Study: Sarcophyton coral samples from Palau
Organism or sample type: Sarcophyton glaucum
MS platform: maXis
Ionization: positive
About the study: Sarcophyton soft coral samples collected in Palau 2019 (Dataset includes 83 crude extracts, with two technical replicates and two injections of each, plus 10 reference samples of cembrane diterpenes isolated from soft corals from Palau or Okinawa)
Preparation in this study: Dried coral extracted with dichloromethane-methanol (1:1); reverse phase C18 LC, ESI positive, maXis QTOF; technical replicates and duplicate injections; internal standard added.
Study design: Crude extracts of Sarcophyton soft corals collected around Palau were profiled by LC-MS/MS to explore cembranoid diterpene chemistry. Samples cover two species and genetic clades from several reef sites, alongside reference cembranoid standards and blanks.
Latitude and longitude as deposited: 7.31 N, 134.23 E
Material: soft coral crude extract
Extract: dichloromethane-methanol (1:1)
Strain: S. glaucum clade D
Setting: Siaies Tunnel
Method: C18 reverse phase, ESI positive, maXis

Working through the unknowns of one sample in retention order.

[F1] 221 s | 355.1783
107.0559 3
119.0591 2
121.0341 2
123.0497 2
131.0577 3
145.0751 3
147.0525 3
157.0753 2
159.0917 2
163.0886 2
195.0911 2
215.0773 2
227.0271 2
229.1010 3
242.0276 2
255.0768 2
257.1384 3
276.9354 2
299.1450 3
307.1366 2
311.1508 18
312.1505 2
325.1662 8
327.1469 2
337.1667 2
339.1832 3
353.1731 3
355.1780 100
Precursor loses H2O to 337.1667, C2H4 to 327.1469, CH2O to 325.1662. By mass alone: 159.0917 C10H11N2+.

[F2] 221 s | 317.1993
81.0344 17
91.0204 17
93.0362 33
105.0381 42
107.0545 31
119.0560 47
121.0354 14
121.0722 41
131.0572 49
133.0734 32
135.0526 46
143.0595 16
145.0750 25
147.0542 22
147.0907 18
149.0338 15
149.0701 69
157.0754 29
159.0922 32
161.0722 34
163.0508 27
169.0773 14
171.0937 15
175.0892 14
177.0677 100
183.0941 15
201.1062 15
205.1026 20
By mass alone: 159.0922 C10H11N2+. Often a marker: 159.0922 (tryptophan immonium); isomers are possible.

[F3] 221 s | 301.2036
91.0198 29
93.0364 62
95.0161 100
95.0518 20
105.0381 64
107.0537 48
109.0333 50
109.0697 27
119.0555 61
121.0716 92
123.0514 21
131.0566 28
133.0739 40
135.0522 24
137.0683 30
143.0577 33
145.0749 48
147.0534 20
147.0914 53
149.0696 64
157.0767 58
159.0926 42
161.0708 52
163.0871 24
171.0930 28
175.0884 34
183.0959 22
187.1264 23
By mass alone: 147.0914 C9H11N2+.

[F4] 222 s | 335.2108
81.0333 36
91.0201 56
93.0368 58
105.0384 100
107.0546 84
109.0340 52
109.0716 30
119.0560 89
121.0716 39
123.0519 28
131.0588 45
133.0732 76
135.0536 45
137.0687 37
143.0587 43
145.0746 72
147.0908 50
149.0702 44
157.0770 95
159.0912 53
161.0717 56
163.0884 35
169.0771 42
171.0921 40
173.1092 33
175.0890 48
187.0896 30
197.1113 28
By mass alone: 171.0921 C11H11N2+, 159.0912 C10H11N2+, 81.0333 C5H5O+. Often a marker: 159.0912 (tryptophan immonium); isomers are possible.

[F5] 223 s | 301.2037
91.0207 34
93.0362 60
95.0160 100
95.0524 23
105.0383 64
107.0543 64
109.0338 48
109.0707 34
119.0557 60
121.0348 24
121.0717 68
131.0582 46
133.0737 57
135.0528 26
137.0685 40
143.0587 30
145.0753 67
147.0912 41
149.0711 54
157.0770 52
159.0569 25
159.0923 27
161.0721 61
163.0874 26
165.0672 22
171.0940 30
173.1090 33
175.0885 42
By mass alone: 147.0912 C9H11N2+.

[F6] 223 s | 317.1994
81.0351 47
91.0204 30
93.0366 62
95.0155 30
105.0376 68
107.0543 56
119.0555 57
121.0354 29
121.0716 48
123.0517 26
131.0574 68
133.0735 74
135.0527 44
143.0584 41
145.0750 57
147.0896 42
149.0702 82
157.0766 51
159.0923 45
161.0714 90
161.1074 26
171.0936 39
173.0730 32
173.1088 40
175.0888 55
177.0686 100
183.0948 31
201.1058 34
By mass alone: 161.1074 C10H13N2+, 157.0766 C10H9N2+.

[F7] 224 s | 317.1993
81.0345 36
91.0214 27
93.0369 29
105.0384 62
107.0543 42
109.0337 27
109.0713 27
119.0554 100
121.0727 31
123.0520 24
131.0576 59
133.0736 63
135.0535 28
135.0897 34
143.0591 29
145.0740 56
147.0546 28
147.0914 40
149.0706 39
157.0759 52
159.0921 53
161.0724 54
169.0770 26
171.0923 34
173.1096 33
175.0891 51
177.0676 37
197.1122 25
By mass alone: 171.0923 C11H11N2+, 159.0921 C10H11N2+, 157.0759 C10H9N2+, 147.0914 C9H11N2+. Often a marker: 159.0921 (tryptophan immonium); isomers are possible.

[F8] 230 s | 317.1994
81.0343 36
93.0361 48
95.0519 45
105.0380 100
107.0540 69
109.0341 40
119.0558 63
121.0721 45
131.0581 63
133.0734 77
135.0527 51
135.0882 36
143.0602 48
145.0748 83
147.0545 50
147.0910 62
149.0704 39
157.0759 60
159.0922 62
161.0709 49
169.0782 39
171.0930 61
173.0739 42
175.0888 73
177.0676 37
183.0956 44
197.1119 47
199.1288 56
By mass alone: 159.0922 C10H11N2+, 157.0759 C10H9N2+, 143.0602 C9H7N2+. Often a marker: 159.0922 (tryptophan immonium); isomers are possible.

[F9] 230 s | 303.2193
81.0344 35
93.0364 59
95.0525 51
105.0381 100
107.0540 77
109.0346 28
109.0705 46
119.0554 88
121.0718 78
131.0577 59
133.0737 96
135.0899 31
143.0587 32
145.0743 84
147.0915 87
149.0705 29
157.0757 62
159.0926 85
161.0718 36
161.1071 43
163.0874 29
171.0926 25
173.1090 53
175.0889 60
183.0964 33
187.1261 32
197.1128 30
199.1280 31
By mass alone: 161.1071 C10H13N2+, 157.0757 C10H9N2+, 149.0705 C8H9N2O+, 147.0915 C9H11N2+.

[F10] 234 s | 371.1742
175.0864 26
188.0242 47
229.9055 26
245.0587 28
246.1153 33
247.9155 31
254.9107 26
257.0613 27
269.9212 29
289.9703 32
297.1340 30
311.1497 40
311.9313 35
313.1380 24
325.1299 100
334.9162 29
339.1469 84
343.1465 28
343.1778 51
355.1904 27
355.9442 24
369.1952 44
Precursor loses CO to 343.1778, CH4O to 339.1469.

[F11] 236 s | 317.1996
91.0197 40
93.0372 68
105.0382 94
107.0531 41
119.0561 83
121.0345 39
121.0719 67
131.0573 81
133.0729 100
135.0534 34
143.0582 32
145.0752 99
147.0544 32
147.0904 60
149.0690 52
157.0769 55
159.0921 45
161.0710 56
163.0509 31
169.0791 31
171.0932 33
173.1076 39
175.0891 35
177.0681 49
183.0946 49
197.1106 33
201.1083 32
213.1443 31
By mass alone: 173.1076 C11H13N2+, 159.0921 C10H11N2+. Often a marker: 159.0921 (tryptophan immonium); isomers are possible.

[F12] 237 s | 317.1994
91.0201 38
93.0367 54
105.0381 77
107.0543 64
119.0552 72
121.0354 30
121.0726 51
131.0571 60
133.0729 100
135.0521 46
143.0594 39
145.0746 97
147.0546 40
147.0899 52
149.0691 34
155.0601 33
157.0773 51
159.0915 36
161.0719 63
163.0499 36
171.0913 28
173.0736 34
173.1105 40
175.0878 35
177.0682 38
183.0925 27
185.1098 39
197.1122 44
By mass alone: 171.0913 C11H11N2+, 159.0915 C10H11N2+. Often a marker: 159.0915 (tryptophan immonium); isomers are possible.

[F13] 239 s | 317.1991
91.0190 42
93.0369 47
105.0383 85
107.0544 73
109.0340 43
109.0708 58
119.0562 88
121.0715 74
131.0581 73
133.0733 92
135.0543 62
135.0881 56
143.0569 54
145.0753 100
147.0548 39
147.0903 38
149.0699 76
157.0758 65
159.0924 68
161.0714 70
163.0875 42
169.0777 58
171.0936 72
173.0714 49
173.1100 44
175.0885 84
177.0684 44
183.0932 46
By mass alone: 157.0758 C10H9N2+.

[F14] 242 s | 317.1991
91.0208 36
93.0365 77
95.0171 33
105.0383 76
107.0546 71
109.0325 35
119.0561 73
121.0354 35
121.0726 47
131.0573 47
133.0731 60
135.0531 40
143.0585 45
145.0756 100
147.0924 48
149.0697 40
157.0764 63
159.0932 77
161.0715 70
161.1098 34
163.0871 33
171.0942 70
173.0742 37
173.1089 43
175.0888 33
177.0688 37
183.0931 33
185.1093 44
By mass alone: 157.0764 C10H9N2+, 145.0756 C9H9N2+.

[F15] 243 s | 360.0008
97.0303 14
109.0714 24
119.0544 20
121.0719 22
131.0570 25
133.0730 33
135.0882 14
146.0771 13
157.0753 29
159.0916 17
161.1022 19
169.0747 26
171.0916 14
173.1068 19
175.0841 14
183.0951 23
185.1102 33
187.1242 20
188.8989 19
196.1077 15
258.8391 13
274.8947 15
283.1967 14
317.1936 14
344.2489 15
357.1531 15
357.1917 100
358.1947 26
By mass alone: 159.0916 C10H11N2+. Often a marker: 159.0916 (tryptophan immonium); isomers are possible.

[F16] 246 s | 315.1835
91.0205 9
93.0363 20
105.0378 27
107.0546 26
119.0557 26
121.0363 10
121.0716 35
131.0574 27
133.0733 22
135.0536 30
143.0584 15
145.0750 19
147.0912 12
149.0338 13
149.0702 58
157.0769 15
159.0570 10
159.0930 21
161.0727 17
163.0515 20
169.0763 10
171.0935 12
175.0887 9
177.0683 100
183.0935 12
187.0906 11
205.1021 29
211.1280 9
By mass alone: 169.0763 C11H9N2+, 147.0912 C9H11N2+.

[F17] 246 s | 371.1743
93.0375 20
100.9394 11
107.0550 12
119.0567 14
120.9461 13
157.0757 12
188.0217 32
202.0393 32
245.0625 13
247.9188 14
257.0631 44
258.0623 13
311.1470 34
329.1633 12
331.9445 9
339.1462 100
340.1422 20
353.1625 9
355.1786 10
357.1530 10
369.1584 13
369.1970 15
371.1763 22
Precursor loses C2H2O to 329.1633. By mass alone: 157.0757 C10H9N2+.

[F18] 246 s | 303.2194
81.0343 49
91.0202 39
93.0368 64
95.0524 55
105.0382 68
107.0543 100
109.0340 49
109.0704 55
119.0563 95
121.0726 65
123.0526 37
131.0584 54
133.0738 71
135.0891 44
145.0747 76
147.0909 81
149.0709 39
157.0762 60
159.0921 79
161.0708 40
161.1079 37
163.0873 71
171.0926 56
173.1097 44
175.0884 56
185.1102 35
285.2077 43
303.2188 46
Precursor loses H2O to 285.2077. By mass alone: 159.0921 C10H11N2+, 157.0762 C10H9N2+. Often a marker: 159.0921 (tryptophan immonium); isomers are possible.

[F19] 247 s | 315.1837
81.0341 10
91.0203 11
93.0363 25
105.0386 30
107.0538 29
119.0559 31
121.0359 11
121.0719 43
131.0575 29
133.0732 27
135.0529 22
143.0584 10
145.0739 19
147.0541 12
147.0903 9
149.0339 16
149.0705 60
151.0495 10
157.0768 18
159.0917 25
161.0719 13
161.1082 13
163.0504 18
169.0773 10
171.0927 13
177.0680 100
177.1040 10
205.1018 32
By mass alone: 159.0917 C10H11N2+, 81.0341 C5H5O+. Often a marker: 159.0917 (tryptophan immonium); isomers are possible.
